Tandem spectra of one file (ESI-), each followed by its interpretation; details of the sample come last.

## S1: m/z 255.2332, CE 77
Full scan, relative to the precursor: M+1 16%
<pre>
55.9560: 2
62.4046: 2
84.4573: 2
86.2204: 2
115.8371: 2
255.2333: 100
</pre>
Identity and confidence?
Composition C16H31O2-; not identified further. A better scan would help confirm this. tR 3.3 min.

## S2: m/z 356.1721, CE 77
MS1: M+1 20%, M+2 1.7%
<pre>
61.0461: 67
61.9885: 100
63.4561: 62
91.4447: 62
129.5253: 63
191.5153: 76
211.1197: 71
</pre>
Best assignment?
Tentative composition C17H26NO7-. A better scan would help confirm this. Much of the strong signal is not assigned to this ion. tR 3.3 min.

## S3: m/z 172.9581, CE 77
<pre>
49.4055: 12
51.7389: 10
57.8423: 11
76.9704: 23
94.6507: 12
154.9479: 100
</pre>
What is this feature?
Reads as inorganic or metal-containing ion. A better scan would help confirm this. The spectrum may be mixed. tR 3.3 min.

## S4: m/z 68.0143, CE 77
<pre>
42.9485: 6
50.0037: 55 "C3N- (H2O lost)"
52.6831: 6
55.5934: 6
68.0143: 100 "precursor"
</pre>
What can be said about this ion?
C3H2NO-; most likely C3H3NO as [M-H]-. No structure assigned. tR 3.3 min.

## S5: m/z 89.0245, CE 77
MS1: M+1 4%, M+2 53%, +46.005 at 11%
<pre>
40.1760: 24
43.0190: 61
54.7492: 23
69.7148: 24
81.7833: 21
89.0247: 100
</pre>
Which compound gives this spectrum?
Composition C3H5O3-; not identified further. A better scan would help confirm this. tR 3.3 min.

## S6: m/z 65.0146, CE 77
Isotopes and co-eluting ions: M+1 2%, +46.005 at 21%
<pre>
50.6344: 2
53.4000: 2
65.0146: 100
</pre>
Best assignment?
Tentative composition C3HN2-. A better scan would help confirm this. tR 3.4 min.

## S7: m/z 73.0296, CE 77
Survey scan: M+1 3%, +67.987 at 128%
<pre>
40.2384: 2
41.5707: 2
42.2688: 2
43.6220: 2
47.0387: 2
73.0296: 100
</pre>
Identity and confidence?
Tentative composition C3H5O2-. A better scan would help confirm this. tR 3.4 min.

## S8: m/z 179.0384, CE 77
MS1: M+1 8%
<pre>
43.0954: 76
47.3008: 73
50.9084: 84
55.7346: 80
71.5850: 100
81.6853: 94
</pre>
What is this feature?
Tentative composition C6H11O4S-. This ion alone may not settle the call. Much of the strong signal is not assigned to this ion. tR 3.4 min.

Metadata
Instrument: Thermo Orbitrap Exploris 240
Sample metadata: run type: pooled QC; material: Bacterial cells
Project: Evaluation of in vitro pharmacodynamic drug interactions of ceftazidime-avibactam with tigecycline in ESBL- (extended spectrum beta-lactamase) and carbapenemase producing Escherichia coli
